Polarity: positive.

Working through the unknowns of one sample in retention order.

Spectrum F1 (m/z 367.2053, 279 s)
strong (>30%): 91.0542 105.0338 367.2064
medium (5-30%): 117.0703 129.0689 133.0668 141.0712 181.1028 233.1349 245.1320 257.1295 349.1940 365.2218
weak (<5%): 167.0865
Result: Neutral losses: H2O to 349.1940. By mass alone: 129.0689 C10H9+, 117.0703 C9H9+, 91.0542 C7H7+. Commonly read as 91.0542 (benzyl or tropylium), though other structures fit.

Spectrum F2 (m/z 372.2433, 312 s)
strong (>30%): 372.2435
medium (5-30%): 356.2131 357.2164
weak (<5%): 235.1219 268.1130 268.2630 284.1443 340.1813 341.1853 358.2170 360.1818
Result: Best ion formula, uncertain: C25H30N3+. This scan alone may not settle the call. Estimated probability 0.84.
Assigned peaks: 356.2131 C24H26N3+ (loss of CH4) | 372.2435 C25H30N3+ (precursor)

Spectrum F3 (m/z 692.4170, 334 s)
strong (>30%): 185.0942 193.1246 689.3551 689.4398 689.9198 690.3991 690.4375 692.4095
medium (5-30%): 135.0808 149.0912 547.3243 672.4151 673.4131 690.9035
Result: By mass alone: 149.0912 C5H13N2O3+, 135.0808 C9H11O+.

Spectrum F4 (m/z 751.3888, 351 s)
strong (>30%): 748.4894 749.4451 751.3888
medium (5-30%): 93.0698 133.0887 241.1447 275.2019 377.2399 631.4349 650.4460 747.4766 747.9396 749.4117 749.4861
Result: By mass alone: 93.0698 C7H9+.
